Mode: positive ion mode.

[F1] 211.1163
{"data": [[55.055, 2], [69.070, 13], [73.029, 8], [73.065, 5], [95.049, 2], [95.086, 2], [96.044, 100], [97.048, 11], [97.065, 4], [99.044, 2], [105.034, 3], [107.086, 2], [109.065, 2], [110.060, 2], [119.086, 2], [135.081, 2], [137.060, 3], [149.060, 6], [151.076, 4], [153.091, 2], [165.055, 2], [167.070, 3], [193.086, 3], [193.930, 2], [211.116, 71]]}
Ion formula probably C11H16NO3+. The selected precursor is its M+1 isotope peak. (p = 0.62). Elutes at 1.7 min.

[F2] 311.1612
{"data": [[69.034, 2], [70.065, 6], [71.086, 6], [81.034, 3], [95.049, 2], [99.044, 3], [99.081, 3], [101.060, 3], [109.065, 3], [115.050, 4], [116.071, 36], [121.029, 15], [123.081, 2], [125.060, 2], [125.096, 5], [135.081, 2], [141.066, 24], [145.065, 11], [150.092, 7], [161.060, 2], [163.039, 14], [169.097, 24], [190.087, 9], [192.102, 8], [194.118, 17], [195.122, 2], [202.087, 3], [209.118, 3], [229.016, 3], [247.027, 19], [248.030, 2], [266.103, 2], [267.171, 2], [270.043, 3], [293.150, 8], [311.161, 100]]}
Mass differences fit H2O to 293.150. Candidate ion formulas, none certain: C15H23N2O5+, score 0.59. Top candidate: [M+H]+ of C15H22N2O5. If C15H23N2O5+: assigned ions: 293.150 C15H21N2O4+, 267.171 C14H23N2O3+, 266.103 C13H16NO5+, 209.118 C12H17O3+, 202.087 C12H12NO2+, 194.118 C11H16NO2+, 192.102 C11H14NO2+, 190.087 C11H12NO2+, 169.097 C8H13N2O2+, 163.039 C9H7O3+, 161.060 C10H9O2+, 150.092 C9H12NO+, 145.065 C10H9O+, 141.066 C6H9N2O2+, 135.081 C9H11O+, 125.096 C8H13O+, 125.060 C7H9O2+, 123.081 C8H11O+, 121.029 C7H5O2+, 116.071 C5H10NO2+, 115.050 C4H7N2O2+, 109.065 C7H9O+, 101.060 C5H9O2+, 99.081 C6H11O+, 99.044 C5H7O2+, 95.049 C6H7O+, 81.034 C5H5O+, 71.086 C5H11+, 70.065 C4H8N+, 69.034 C4H5O+. Elutes at 2.7 min.

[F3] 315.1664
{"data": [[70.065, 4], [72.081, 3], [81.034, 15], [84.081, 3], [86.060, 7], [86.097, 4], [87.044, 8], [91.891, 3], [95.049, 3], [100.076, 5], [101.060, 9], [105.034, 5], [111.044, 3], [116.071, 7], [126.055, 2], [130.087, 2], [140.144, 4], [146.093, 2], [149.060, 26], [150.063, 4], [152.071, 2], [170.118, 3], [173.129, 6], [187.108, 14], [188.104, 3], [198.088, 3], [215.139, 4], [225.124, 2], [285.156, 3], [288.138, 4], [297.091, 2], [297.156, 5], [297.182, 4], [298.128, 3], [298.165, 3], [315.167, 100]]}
Ion formula probably C13H23N4O5+. (p = 0.60). Elutes at 0.9 min.
Peak assignments: 315.167 = C13H23N4O5+ precursor; 298.165 = C13H22N4O4+•; 297.156 = C13H21N4O4+; 285.156 = C12H21N4O4+; 225.124 = C11H17N2O3+; 215.139 = C10H19N2O3+; 198.088 = C8H12N3O3+; 188.104 = C7H14N3O3+; 187.108 = C8H15N2O3+; 173.129 = C8H17N2O2+; 170.118 = C9H16NO2+; 152.071 = C8H10NO2+; 149.060 = C9H9O2+; 146.093 = C5H12N3O2+; 140.144 = C9H18N+; 130.087 = C6H12NO2+; 126.055 = C6H8NO2+; 116.071 = C5H10NO2+; 111.044 = C6H7O2+; 105.034 = C7H5O+; 101.060 = C5H9O2+; 100.076 = C5H10NO+; 95.049 = C6H7O+; 87.044 = C4H7O2+; 86.097 = C5H12N+; 86.060 = C4H8NO+; 84.081 = C5H10N+; 81.034 = C5H5O+; 72.081 = C4H10N+; 70.065 = C4H8N+

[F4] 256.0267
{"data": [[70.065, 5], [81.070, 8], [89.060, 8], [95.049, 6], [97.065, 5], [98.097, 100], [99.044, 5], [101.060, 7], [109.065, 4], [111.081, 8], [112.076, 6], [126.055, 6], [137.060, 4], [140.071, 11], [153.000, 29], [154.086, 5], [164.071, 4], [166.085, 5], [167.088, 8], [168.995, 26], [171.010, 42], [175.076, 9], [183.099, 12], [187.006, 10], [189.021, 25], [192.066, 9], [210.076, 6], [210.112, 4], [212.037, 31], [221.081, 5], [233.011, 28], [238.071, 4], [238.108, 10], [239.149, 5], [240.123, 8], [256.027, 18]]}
Mass differences fit CO2 to 212.037. Low-mass fragments fit 126.055 C6H8NO2+, 97.065 C6H9O+, 95.049 C6H7O+, 81.070 C6H9+. Elutes at 2.1 min.

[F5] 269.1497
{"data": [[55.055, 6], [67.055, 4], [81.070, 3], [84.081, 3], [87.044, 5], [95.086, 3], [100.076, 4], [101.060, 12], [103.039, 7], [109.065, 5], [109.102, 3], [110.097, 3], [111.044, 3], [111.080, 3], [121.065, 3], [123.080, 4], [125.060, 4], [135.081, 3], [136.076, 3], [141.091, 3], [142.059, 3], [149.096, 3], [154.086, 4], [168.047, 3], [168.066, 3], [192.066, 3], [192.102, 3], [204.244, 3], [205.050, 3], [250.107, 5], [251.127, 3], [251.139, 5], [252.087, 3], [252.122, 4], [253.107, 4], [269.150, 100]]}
Likely formula C13H20N2O4 ([M+H]+, ion C13H21N2O4+). (p = 0.76). Elutes at 1.8 min.
Peak assignments: 269.150 = C13H21N2O4+ precursor; 251.139 = C13H19N2O3+; 192.102 = C11H14NO2+; 192.066 = C10H10NO3+; 168.066 = C8H10NO3+; 154.086 = C8H12NO2+; 149.096 = C10H13O+; 141.091 = C8H13O2+; 136.076 = C8H10NO+; 135.081 = C9H11O+; 125.060 = C7H9O2+; 123.080 = C8H11O+; 121.065 = C8H9O+; 111.080 = C7H11O+; 111.044 = C6H7O2+; 110.097 = C7H12N+; 109.102 = C8H13+; 109.065 = C7H9O+; 103.039 = C4H7O3+; 101.060 = C5H9O2+; 100.076 = C5H10NO+; 95.086 = C7H11+; 87.044 = C4H7O2+; 84.081 = C5H10N+; 81.070 = C6H9+; 67.055 = C5H7+; 55.055 = C4H7+

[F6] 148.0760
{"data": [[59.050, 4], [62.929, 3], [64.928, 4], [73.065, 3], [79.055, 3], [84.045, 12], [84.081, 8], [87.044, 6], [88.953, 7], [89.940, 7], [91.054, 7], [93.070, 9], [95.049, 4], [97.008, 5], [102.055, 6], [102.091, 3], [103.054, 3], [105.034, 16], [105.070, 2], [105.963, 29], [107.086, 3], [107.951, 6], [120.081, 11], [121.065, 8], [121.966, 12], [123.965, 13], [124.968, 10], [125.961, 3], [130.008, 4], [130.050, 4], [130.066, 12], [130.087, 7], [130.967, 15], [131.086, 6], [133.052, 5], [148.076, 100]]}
Ion formula probably C9H10NO+. Elutes at 1.2 min.

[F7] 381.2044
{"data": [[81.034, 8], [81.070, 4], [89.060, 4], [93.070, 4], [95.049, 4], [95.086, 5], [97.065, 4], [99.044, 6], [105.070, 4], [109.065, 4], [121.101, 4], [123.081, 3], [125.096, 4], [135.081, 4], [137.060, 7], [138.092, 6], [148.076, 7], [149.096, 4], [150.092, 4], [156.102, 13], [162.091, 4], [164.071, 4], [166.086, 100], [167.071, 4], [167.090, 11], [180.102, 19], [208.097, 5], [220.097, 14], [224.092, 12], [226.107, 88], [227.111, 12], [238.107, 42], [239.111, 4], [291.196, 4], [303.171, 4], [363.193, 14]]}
Mass differences fit H2O to 363.193. Low-mass fragments fit 156.102 C8H14NO2+, 138.092 C8H12NO+, 137.060 C8H9O2+, 99.044 C5H7O2+, 81.034 C5H5O+. Elutes at 3.1 min.

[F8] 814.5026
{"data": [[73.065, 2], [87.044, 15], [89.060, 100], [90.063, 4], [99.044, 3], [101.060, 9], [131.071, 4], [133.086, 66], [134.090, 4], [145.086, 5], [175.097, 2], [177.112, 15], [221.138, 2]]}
Likely formula C35H72O19 ([M+NH4]+, ion C35H76NO19+). (p = 0.90). Elutes at 2.9 min.
Peak assignments: 177.112 = C8H17O4+; 145.086 = C7H13O3+; 133.086 = C6H13O3+; 101.060 = C5H9O2+; 89.060 = C4H9O2+; 87.044 = C4H7O2+
Candidates for C35H72O19 [M+NH4]+, with the chance of each: OCCOCCOCCOCCOCCOCCOCCOCCOCCOCCOCCOCCOCCOCCOCCOCCOCC(O)CO (in silico): 0.08; OCCOCCOCCOCCOCC(COCCOCCOCCO)(COCCOCCOCCOCCO)COCCOCCOCCOCCO: 0.05; something else: 0.87

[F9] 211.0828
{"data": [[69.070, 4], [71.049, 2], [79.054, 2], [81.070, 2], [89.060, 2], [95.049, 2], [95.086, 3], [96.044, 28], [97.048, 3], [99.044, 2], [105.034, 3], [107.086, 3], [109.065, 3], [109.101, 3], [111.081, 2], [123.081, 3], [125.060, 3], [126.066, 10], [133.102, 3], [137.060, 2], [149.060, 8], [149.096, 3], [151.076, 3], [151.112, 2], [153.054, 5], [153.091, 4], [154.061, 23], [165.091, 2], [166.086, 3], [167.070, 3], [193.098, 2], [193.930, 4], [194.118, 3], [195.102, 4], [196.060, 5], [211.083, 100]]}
[M+H]+ of C8H10N4O3; best candidate, uncertain: 1,3,7-trimethyluric acid, Cn1c(=O)c2c(nc(O)n2C)n(C)c1=O. (p = 0.57). Elutes at 1.5 min.
Peak assignments: 211.083 = C8H11N4O3+ precursor; 196.060 = C7H8N4O3+•; 154.061 = C6H8N3O2+; 126.066 = C5H8N3O+; 99.044 = C5H7O2+; 96.044 = C5H6NO+; 95.049 = C6H7O+; 89.060 = C4H9O2+; 81.070 = C6H9+; 79.054 = C6H7+; 71.049 = C4H7O+; 69.070 = C5H9+
Candidates for C8H10N4O3 [M+H]+, with the chance of each: 1,3,7-trimethyluric acid, Cn1c(=O)c2c(nc(O)n2C)n(C)c1=O: 0.57; 1,3,9-trimethyluric acid, Cn1c(=O)c2[nH]c(=O)n(C)c2n(C)c1=O: 0.15; 1,7,9-trimethyl-3H-purine-2,6,8-trione, Cn1c(=O)[nH]c2c(c1=O)n(C)c(=O)n2C: 0.04; something else: 0.24

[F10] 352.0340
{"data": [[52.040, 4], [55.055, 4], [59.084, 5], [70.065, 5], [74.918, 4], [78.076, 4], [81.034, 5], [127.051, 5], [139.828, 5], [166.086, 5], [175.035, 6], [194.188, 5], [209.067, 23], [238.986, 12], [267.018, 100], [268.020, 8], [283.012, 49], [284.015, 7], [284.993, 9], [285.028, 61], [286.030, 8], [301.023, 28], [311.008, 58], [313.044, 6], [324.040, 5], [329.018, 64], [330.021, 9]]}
Low-mass fragments fit 127.051 C5H7N2O2+, 81.034 C5H5O+. Elutes at 1.5 min.

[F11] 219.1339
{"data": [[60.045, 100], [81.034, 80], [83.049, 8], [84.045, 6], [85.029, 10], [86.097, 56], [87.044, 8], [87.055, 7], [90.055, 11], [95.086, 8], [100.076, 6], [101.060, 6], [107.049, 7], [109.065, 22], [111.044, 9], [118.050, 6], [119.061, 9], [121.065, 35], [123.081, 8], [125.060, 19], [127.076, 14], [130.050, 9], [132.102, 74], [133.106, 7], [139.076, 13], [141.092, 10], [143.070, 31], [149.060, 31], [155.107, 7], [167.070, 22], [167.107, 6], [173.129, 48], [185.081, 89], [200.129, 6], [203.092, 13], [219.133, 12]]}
[M+H]+ of C9H18N2O4; a weak lead is Serylleucine, CC(C)CC(NC(=O)C(N)CO)C(=O)O or something close to it. (p = 0.50). Elutes at 0.8 min.
Peak assignments: 219.133 = C9H19N2O4+ precursor; 173.129 = C8H17N2O2+; 143.070 = C7H11O3+; 141.092 = C8H13O2+; 139.076 = C8H11O2+; 132.102 = C6H14NO2+; 130.050 = C5H8NO3+; 127.076 = C7H11O2+; 125.060 = C7H9O2+; 123.081 = C8H11O+; 121.065 = C8H9O+; 119.061 = C7H7N2+; 118.050 = C4H8NO3+; 111.044 = C6H7O2+; 109.065 = C7H9O+; 107.049 = C7H7O+; 101.060 = C5H9O2+; 100.076 = C5H10NO+; 95.086 = C7H11+; 90.055 = C3H8NO2+; 87.055 = C3H7N2O+; 87.044 = C4H7O2+; 86.097 = C5H12N+; 85.029 = C4H5O2+; 84.045 = C4H6NO+; 83.049 = C5H7O+; 81.034 = C5H5O+; 60.045 = C2H6NO+

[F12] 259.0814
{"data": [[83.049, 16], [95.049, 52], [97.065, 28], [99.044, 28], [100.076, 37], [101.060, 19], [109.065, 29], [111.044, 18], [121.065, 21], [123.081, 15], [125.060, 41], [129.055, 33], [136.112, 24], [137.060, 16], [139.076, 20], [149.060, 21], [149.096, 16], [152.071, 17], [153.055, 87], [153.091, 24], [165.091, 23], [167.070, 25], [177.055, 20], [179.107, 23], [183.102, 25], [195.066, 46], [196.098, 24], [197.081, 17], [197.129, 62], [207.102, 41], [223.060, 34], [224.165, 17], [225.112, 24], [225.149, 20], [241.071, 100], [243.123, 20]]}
Likely formula C11H14O7 ([M+H]+, ion C11H15O7+). (p = 0.73). Elutes at 1.4 min.
Peak assignments: 241.071 = C11H13O6+; 223.060 = C11H11O5+; 197.081 = C10H13O4+; 195.066 = C10H11O4+; 177.055 = C10H9O3+; 167.070 = C9H11O3+; 153.091 = C9H13O2+; 153.055 = C8H9O3+; 149.060 = C9H9O2+; 139.076 = C8H11O2+; 137.060 = C8H9O2+; 129.055 = C6H9O3+; 125.060 = C7H9O2+; 123.081 = C8H11O+; 121.065 = C8H9O+; 111.044 = C6H7O2+; 109.065 = C7H9O+; 101.060 = C5H9O2+; 99.044 = C5H7O2+; 97.065 = C6H9O+; 95.049 = C6H7O+; 83.049 = C5H7O+
Candidates for C11H14O7 [M+H]+, with the chance of each: CC1C(=O)OC(=O)C1CC(C)(CC(=O)O)C(=O)O: 0.19; CC1C(=O)OC2(C(=O)OC3C(O)COC32O)C1C: 0.06; 3,6,9-trioxoundecanedioic acid, O=C(O)CC(=O)CCC(=O)CCC(=O)CC(=O)O: 0.06; something else: 0.69

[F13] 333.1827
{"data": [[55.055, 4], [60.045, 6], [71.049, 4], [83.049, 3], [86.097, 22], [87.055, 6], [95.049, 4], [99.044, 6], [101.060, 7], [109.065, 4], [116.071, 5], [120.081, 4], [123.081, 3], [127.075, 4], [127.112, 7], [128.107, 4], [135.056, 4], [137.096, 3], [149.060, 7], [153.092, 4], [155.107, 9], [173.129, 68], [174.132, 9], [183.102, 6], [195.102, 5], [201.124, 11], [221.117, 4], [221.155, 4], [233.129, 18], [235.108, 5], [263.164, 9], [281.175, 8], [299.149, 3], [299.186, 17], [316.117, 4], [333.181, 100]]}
Ion formula probably C18H25N2O4+. This scan alone may not settle the call. (p = 0.77). Elutes at 2.5 min.
Peak assignments: 333.181 = C18H25N2O4+ precursor; 263.164 = C16H23O3+; 235.108 = C12H15N2O3+; 233.129 = C13H17N2O2+; 221.155 = C14H21O2+; 221.117 = C13H17O3+; 201.124 = C9H17N2O3+; 195.102 = C11H15O3+; 183.102 = C10H15O3+; 173.129 = C8H17N2O2+; 155.107 = C9H15O2+; 153.092 = C9H13O2+; 149.060 = C9H9O2+; 137.096 = C9H13O+; 135.056 = C7H7N2O+; 128.107 = C7H14NO+; 127.112 = C8H15O+; 127.075 = C7H11O2+; 123.081 = C8H11O+; 120.081 = C8H10N+; 116.071 = C5H10NO2+; 109.065 = C7H9O+; 101.060 = C5H9O2+; 99.044 = C5H7O2+; 95.049 = C6H7O+; 87.055 = C3H7N2O+; 86.097 = C5H12N+; 83.049 = C5H7O+; 71.049 = C4H7O+; 60.045 = C2H6NO+; 55.055 = C4H7+

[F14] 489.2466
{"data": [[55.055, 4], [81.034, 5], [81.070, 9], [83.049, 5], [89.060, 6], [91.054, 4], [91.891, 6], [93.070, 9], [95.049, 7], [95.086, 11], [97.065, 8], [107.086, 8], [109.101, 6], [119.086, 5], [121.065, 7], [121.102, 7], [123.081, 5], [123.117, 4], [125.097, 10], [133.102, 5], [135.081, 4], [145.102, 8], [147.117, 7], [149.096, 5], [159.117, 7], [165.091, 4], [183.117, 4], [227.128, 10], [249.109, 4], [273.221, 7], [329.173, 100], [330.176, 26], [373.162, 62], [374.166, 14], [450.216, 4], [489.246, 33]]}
Likely formula C25H38O8 ([M+Na]+, ion C25H38NaO8+). (p = 0.87). Elutes at 4.0 min.
Peak assignments: 489.246 = C25H38NaO8+ precursor; 373.162 = C19H26NaO6+; 329.173 = C18H26NaO4+; 273.221 = C19H29O+; 227.128 = C12H19O4+; 183.117 = C14H15+; 165.091 = C10H13O2+; 159.117 = C12H15+; 149.096 = C10H13O+; 147.117 = C11H15+; 145.102 = C11H13+; 135.081 = C9H11O+; 133.102 = C10H13+; 125.097 = C8H13O+; 123.117 = C9H15+; 123.081 = C8H11O+; 121.102 = C9H13+; 121.065 = C8H9O+; 119.086 = C9H11+; 109.101 = C8H13+; 107.086 = C8H11+; 97.065 = C6H9O+; 95.086 = C7H11+; 95.049 = C6H7O+; 93.070 = C7H9+; 91.054 = C7H7+; 89.060 = C4H9O2+; 83.049 = C5H7O+; 81.070 = C6H9+; 81.034 = C5H5O+; 55.055 = C4H7+
Candidates for C25H38O8 [M+Na]+, with the chance of each: CCC(C)(C)C(=O)OC1CC(C(=O)O)C=C2C=CC(C)C(CCC(O)CC(O)CC(=O)O)C21: 0.22; something else: 0.78

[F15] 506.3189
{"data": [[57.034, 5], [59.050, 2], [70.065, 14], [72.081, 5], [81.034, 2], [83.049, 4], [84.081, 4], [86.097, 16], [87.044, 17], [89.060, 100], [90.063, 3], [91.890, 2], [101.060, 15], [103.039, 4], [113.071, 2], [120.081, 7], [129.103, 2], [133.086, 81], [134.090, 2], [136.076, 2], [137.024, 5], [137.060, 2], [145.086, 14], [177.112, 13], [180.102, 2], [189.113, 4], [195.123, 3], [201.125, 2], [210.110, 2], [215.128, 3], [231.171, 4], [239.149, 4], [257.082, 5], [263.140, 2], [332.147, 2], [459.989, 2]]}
Ion formula probably C21H48NO12+. (p = 0.68). Elutes at 2.5 min.
Peak assignments: 239.149 = C10H23O6+; 177.112 = C8H17O4+; 145.086 = C7H13O3+; 137.024 = C7H5O3+; 133.086 = C6H13O3+; 103.039 = C4H7O3+; 101.060 = C5H9O2+; 89.060 = C4H9O2+; 87.044 = C4H7O2+; 57.034 = C3H5O+
Candidates for C21H44O12 [M+NH4]+, with the chance of each: OCCOCCOCCOCCOCCOCC(O)COCCOCCOCCOCCO (in silico): 0.09; OCCOCCOCCOCCOCCOCCOCCOCCOCCOCC(O)CO (in silico): 0.03; something else: 0.88

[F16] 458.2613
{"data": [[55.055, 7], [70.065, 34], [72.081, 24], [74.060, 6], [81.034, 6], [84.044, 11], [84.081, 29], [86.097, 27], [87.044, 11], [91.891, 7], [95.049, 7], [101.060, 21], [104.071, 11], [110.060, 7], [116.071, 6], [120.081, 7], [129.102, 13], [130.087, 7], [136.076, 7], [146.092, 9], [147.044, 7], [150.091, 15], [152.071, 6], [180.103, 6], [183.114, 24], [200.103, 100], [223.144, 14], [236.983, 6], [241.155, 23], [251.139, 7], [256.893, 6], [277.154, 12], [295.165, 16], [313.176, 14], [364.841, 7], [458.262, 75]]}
Ion formula probably C20H36N5O7+. (p = 0.59). Elutes at 2.1 min.
Peak assignments: 458.262 = C20H36N5O7+ precursor; 313.176 = C15H25N2O5+; 295.165 = C15H23N2O4+; 277.154 = C15H21N2O3+; 251.139 = C13H19N2O3+; 241.155 = C12H21N2O3+; 223.144 = C12H19N2O2+; 200.103 = C8H14N3O3+; 183.114 = C9H15N2O2+; 180.103 = C10H14NO2+; 152.071 = C8H10NO2+; 150.091 = C9H12NO+; 147.044 = C9H7O2+; 146.092 = C5H12N3O2+; 136.076 = C8H10NO+; 130.087 = C6H12NO2+; 129.102 = C6H13N2O+; 120.081 = C8H10N+; 116.071 = C5H10NO2+; 110.060 = C6H8NO+; 104.071 = C4H10NO2+; 101.060 = C5H9O2+; 95.049 = C6H7O+; 87.044 = C4H7O2+; 86.097 = C5H12N+; 84.081 = C5H10N+; 84.044 = C4H6NO+; 81.034 = C5H5O+; 74.060 = C3H8NO+; 72.081 = C4H10N+; 70.065 = C4H8N+; 55.055 = C4H7+

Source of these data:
Species: Homo sapiens
Acquired on: Q Exactive
Study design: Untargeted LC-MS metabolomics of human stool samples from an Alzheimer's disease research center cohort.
Run details: material: stool
Project: U19 Stanford ADRC Samples
MassIVE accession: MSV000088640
